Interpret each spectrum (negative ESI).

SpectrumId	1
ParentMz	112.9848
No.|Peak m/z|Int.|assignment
1|68.995|100|CF3- (CO2 lost)
2|112.985|4|C2F3O2- (precursor)
-> [M-H]- of C2HF3O2, probably Trifluoroacetic acid, O=C(O)C(F)(F)F. Likely class: Carboxylic acids and derivatives. This scan alone may not settle the call. (p = 0.77). Eluted at 2.6 min. CE 57.
Possible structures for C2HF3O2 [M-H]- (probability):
- Trifluoroacetic acid, O=C(O)C(F)(F)F, p=0.77
- none of these, p=0.23

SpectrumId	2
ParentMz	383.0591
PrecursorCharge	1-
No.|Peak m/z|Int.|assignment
1|64.070|15|
2|64.951|64|HS2-
3|74.942|13|
4|77.886|11|
5|114.055|75|C5H8NO2-
6|146.027|48|C5H8NO2S-
7|158.046|100|C6H8NO4-
8|192.033|91|C6H10NO4S-
9|224.005|82|C6H10NO4S2-
10|239.878|14|
11|260.252|13|
12|383.058|81|C12H19N2O8S2- (precursor)
-> Tentative composition C12H19N2O8S2-. (p = 0.83). Eluted at 2.7 min. CE 57.

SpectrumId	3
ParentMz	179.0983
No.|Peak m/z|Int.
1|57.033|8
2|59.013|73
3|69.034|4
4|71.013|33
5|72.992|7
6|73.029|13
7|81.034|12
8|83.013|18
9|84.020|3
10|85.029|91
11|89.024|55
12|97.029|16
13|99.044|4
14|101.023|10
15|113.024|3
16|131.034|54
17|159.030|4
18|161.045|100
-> No confident match or formula. The spectrum may be mixed. Eluted at 2.7 min. CE 57.

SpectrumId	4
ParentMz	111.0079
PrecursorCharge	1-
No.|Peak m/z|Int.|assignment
1|57.885|3|
2|60.244|3|
3|62.011|5|
4|67.018|24|C4H3O- (CO2 lost)
5|72.331|4|
6|101.459|4|
7|111.008|100|C5H3O3- (precursor)
-> Likely formula C5H4O3 ([M-H]-, ion C5H3O3-). This scan alone may not settle the call. (p = 0.92). Eluted at 2.7 min. CE 57.
Possible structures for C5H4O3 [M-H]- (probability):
- Citraconic anhydride, CC1=CC(=O)OC1=O, p=0.08
- 2-Furoic acid, O=C(O)c1ccco1, p=0.05
- 4-hydroxy-5-methylidenefuran-2-one, C=C1OC(=O)C=C1O, p=0.04
- 3-Furoic acid, O=C(O)c1ccoc1, p=0.03
- none of these, p=0.80

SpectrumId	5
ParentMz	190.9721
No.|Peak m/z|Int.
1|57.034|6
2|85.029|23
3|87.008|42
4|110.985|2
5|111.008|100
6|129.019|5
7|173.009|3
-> Unknown. The spectrum may be mixed. Eluted at 2.7 min. CE 57.

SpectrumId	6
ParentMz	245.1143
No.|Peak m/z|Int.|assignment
1|84.044|3|C4H6NO-
2|96.008|3|C4H2NO2-
3|102.055|6|C4H8NO2-
4|114.019|4|C4H4NO3-
5|115.087|10|C5H11N2O-
6|116.071|62|C5H10NO2-
7|128.035|19|C5H6NO3-
8|129.102|7|C6H13N2O-
9|130.087|10|C6H12NO2-
10|130.106|3|
11|157.134|15|C8H17N2O- (C2O4 lost)
12|183.113|8|C9H15N2O2- (CH2O3 lost)
13|201.124|13|C9H17N2O3- (CO2 lost)
14|210.074|3|C10H12NO4- (H2O + NH3 lost)
15|227.102|36|C10H15N2O4- (H2O lost)
16|227.123|6|
17|228.957|3|
18|245.113|100|C10H17N2O5- (precursor)
-> Tentatively Val-Glu, CC(C)C(N)C(=O)NC(CCC(=O)O)C(=O)O or a related isomer (C10H18N2O5, [M-H]-). (p = 0.56). Eluted at 2.7 min. CE 57.
Possible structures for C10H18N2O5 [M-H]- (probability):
- Val-Glu, CC(C)C(N)C(=O)NC(CCC(=O)O)C(=O)O, p=0.56
- none of these, p=0.44

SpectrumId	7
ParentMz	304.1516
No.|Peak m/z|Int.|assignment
1|67.029|15|C3H3N2-
2|73.040|2|
3|74.024|9|C2H4NO2-
4|104.034|4|C3H6NO3-
5|110.035|100|C4H4N3O-
6|110.058|3|
7|116.071|3|
8|129.103|5|C6H13N2O-
9|143.118|5|C7H15N2O-
10|155.118|4|
11|186.124|4|
12|200.140|5|C9H18N3O2-
13|212.140|4|C10H18N3O2- (C2H4O4 lost)
14|260.126|8|
15|274.141|11|C11H20N3O5- (CH2O lost)
16|304.152|31|C12H22N3O6- (precursor)
-> Tentative composition C12H22N3O6-. (p = 0.51). Eluted at 2.7 min. CE 57.

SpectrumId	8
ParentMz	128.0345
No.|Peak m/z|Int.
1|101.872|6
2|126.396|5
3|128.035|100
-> Ion formula C5H6NO3-; adduct and structure open. This scan alone may not settle the call. Eluted at 2.7 min. CE 57.

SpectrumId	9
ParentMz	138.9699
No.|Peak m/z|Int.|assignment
1|79.956|100|
2|94.980|84|CH3O3S- (CO2 lost)
3|138.970|19|C2H3O5S- (precursor)
-> [M-H]- of C2H4O5S, probably Sulfoacetic acid, O=C(O)CS(=O)(=O)O. Likely class: Organic sulfonic acids and derivatives. (p = 0.80). Eluted at 2.7 min. CE 57.
Possible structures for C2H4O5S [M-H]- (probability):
- Sulfoacetic acid, O=C(O)CS(=O)(=O)O, p=0.80
- none of these, p=0.20

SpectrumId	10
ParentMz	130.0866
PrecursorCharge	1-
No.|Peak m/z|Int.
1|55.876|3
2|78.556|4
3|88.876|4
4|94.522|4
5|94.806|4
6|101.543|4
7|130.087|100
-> Ion formula C6H12NO2-; adduct and structure open. Possibly formed in the source. Eluted at 2.7 min. CE 57.

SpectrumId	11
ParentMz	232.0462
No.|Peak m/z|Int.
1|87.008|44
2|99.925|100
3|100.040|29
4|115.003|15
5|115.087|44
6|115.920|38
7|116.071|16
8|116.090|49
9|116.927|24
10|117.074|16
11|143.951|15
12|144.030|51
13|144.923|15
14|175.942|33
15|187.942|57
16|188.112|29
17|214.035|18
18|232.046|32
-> Ion formula C8H10NO7-; adduct and structure open. Some main peaks are unassigned, so the spectrum may be mixed. The spectrum may be mixed. Eluted at 2.7 min. CE 57.

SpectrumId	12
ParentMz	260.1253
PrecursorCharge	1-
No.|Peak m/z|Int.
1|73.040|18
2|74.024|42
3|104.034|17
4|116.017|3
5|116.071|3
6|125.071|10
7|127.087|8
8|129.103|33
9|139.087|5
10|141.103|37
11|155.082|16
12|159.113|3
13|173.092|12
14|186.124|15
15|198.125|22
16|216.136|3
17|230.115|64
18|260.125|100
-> Precursor loses CH2O to 230.115, C2H2O3 to 186.124. Candidate ion formulas, none certain: C10H18N3O5- 0.85. Top candidate: [M-H]- of C10H19N3O5. Under C10H18N3O5-: main product ions: 230.115 C9H16N3O4-, 198.125 C9H16N3O2-, 186.124 C8H16N3O2-, 173.092 C7H13N2O3-, 159.113 C7H15N2O2-, 155.082 C7H11N2O2-, 141.103 C7H13N2O-, 139.087 C7H11N2O-, 129.103 C6H13N2O-, 127.087 C6H11N2O-, 125.071 C6H9N2O-, 116.071 C5H10NO2-, 104.034 C3H6NO3-, 74.024 C2H4NO2-, 73.040 C2H5N2O-. Eluted at 2.7 min. CE 57.

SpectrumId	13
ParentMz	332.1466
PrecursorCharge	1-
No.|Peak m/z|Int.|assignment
1|71.013|11|C3H3O2-
2|88.039|15|C3H6NO2-
3|97.861|4|
4|102.055|5|C4H8NO2-
5|115.003|11|C4H3O4-
6|115.086|6|C5H11N2O-
7|128.034|8|C5H6NO3-
8|132.030|7|C4H6NO4-
9|155.082|7|C7H11N2O2-
10|172.109|38|C7H14N3O2-
11|216.135|11|
12|217.119|9|C9H17N2O4-
13|249.977|4|
14|330.164|4|
15|332.147|100|C13H22N3O7- (precursor)
-> Tentatively Val-Thr-Asp, CC(C)C(N)C(=O)NC(C(=O)NC(CC(=O)O)C(=O)O)C(C)O or a related isomer (C13H23N3O7, [M-H]-). (p = 0.50). Eluted at 2.7 min. CE 57.
Possible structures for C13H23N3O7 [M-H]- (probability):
- Thr-Val-Asp, CC(C)C(NC(=O)C(N)C(C)O)C(=O)NC(CC(=O)O)C(=O)O, p=0.30
- Val-Thr-Asp, CC(C)C(N)C(=O)NC(C(=O)NC(CC(=O)O)C(=O)O)C(C)O, p=0.15
- none of these, p=0.55

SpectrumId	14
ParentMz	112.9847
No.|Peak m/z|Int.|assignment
1|68.995|100|CF3- (CO2 lost)
2|112.985|3|C2F3O2- (precursor)
-> [M-H]- of C2HF3O2, probably Trifluoroacetic acid, O=C(O)C(F)(F)F. This scan alone may not settle the call. (p = 0.78). Eluted at 2.7 min. CE 57.
Possible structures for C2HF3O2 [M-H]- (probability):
- Trifluoroacetic acid, O=C(O)C(F)(F)F, p=0.78
- none of these, p=0.22

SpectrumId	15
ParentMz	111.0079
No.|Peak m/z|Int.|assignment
1|54.950|6|
2|67.018|27|C4H3O- (CO2 lost)
3|81.637|5|
4|111.008|100|C5H3O3- (precursor)
-> Likely formula C5H4O3 ([M-H]-, ion C5H3O3-). This scan alone may not settle the call. (p = 0.81). Eluted at 2.7 min. CE 57.
Possible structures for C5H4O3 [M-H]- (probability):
- 3-Furoic acid, O=C(O)c1ccoc1, p=0.29
- 2-Furoic acid, O=C(O)c1ccco1, p=0.06
- 4-hydroxy-5-methylidenefuran-2-one, C=C1OC(=O)C=C1O, p=0.03
- none of these, p=0.62

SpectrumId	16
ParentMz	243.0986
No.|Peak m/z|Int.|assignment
1|80.964|4|
2|82.029|4|C4H4NO-
3|84.044|3|C4H6NO-
4|102.055|9|C4H8NO2-
5|113.024|3|C5H5O3-
6|113.071|15|C5H9N2O-
7|114.055|47|C5H8NO2-
8|127.087|5|C6H11N2O-
9|128.034|15|C5H6NO3-
10|153.103|5|C8H13N2O- (C2H2O4 lost)
11|155.118|11|C8H15N2O- (C2O4 lost)
12|181.098|16|C9H13N2O2- (CH2O3 lost)
13|198.996|3|
14|199.109|22|C9H15N2O3- (CO2 lost)
15|225.088|17|C10H13N2O4- (H2O lost)
16|243.099|100|C10H15N2O5- (precursor)
-> Tentatively Prolylglutamic acid, O=C(O)CCC(NC(=O)C1CCCN1)C(=O)O or a related isomer (C10H16N2O5, [M-H]-). Likely class: Carboxylic acids and derivatives. (p = 0.60). Eluted at 2.8 min. CE 57.
Possible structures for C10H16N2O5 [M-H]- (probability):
- Prolylglutamic acid, O=C(O)CCC(NC(=O)C1CCCN1)C(=O)O, p=0.60
- none of these, p=0.40

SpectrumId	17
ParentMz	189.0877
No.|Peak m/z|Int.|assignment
1|73.040|6|C2H5N2O-
2|88.040|100|C3H6NO2-
3|101.071|10|C4H9N2O- (C3H4O3 lost)
4|145.061|97|C5H9N2O3- (C2H4O lost)
5|189.088|13|C7H13N2O4- (precursor)
-> Tentatively H-thr-ala-oh, CC(NC(=O)C(N)C(C)O)C(=O)O or a related isomer (C7H14N2O4, [M-H]-). (p = 0.57). Eluted at 2.8 min. CE 57.
Possible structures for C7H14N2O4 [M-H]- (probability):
- H-thr-ala-oh, CC(NC(=O)C(N)C(C)O)C(=O)O, p=0.57
- none of these, p=0.43

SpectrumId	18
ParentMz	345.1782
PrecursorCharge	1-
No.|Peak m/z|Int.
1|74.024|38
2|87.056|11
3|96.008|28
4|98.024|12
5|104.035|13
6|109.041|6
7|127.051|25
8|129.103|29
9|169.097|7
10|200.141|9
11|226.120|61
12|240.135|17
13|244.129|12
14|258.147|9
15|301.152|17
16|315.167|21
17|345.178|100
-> Reads as magnesium adduct ion (MgC18H27NO4-). (p = 0.54). Eluted at 2.8 min. CE 57.

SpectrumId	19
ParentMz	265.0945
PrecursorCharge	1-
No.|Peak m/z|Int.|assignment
1|67.029|4|C3H3N2-
2|81.045|15|C4H5N2-
3|82.029|7|C4H4NO-
4|93.045|13|C5H5N2-
5|109.040|13|C5H5N2O-
6|110.024|2|C5H4NO2-
7|110.071|19|C5H8N3-
8|127.051|46|C5H7N2O2-
9|128.034|9|C5H6NO3-
10|154.062|9|C6H8N3O2-
11|167.046|5|C7H7N2O3- (C4H6N2O lost)
12|175.935|2|
13|203.092|8|C10H11N4O- (CH2O3 lost)
14|221.104|17|C10H13N4O2- (CO2 lost)
15|223.144|2|
16|247.083|4|C11H11N4O3- (H2O lost)
17|265.094|100|C11H13N4O4- (precursor)
-> Likely O=C1CCC(C(=O)NC(Cc2cnc[nH]2)C(=O)O)N1 or a close isomer (C11H14N4O4, [M-H]-). (p = 0.71). Eluted at 2.8 min. CE 57.
Possible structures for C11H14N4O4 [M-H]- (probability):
- O=C1CCC(C(=O)NC(Cc2cnc[nH]2)C(=O)O)N1, p=0.71
- none of these, p=0.29

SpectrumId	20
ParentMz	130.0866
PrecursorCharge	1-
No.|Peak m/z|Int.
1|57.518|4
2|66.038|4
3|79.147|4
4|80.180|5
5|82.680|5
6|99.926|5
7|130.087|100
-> Tentative composition C6H12NO2-. This scan alone may not settle the call. Eluted at 2.8 min. CE 57.

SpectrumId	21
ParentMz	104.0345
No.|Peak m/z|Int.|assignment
1|72.008|67|C2H2NO2- (CH4O lost)
2|74.024|100|C2H4NO2- (CH2O lost)
3|104.035|48|C3H6NO3- (precursor)
-> Likely formula C3H7NO3 ([M-H]-, ion C3H6NO3-). (p = 0.89). Eluted at 2.8 min. CE 57.
Possible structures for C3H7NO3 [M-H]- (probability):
- SERINE, NC(CO)C(=O)O, p=0.48
- 2,3-dihydroxypropanamide, NC(=O)C(O)CO, p=0.13
- none of these, p=0.39

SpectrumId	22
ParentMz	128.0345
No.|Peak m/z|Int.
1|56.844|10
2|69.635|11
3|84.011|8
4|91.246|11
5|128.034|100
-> Ion formula C5H6NO3-; adduct and structure open. This scan alone may not settle the call. Eluted at 2.8 min. CE 57.

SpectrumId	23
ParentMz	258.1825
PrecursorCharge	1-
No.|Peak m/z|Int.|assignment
1|106.907|1|
2|110.017|1|
3|130.087|15|C6H12NO2-
4|144.113|2|C6H14N3O-
5|197.167|1|
6|214.192|11|C11H24N3O- (CO2 lost)
7|258.183|100|C12H24N3O3- (precursor)
-> Likely H-Lys-Leu-OH, CC(C)CC(NC(=O)C(N)CCCCN)C(=O)O or a close isomer (C12H25N3O3, [M-H]-). (p = 0.72). Eluted at 2.8 min. CE 57.
Possible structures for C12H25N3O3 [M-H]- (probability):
- H-Lys-Leu-OH, CC(C)CC(NC(=O)C(N)CCCCN)C(=O)O, p=0.38
- Lysyl-Isoleucine, CCC(C)C(NC(=O)C(N)CCCCN)C(=O)O, p=0.14
- none of these, p=0.48

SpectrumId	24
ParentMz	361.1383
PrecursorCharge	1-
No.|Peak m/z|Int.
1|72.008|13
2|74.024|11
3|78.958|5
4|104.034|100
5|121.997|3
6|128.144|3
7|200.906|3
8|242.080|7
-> Candidate ion formulas, none certain: C18H21N2O6- 0.33. Eluted at 2.8 min. CE 57.

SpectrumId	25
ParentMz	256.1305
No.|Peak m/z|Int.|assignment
1|64.031|1|
2|82.029|18|C4H4NO-
3|84.008|1|C3H2NO2-
4|84.044|5|C4H6NO-
5|127.051|2|C5H7N2O2-
6|145.097|8|C6H13N2O2-
7|156.113|11|C7H14N3O-
8|169.955|1|
9|169.972|1|
10|212.140|35|C10H18N3O2- (CO2 lost)
11|212.161|1|
12|256.130|100|C11H18N3O4- (precursor)
-> Likely PyroGlu-Lys, NCCCCC(NC(=O)C1CCC(=O)N1)C(=O)O or a close isomer (C11H19N3O4, [M-H]-). Likely class: Carboxylic acids and derivatives. (p = 0.70). Eluted at 2.8 min. CE 57.
Possible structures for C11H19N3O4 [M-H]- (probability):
- PyroGlu-Lys, NCCCCC(NC(=O)C1CCC(=O)N1)C(=O)O, p=0.70
- none of these, p=0.30

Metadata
Mass spectrometer: Thermo Q Exactive HF hybrid Orbitrap
Preparation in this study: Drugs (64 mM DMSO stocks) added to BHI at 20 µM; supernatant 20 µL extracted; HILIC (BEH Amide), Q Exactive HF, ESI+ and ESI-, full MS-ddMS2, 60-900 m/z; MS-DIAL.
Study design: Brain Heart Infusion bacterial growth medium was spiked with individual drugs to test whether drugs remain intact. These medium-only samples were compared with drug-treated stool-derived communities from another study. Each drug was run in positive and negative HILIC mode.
Run details: dose: 20 µM; treatment: DextrorphanDtartrate; material: bacterial growth medium; medium: Brain Heart Infusion; run type: medium control
Dataset: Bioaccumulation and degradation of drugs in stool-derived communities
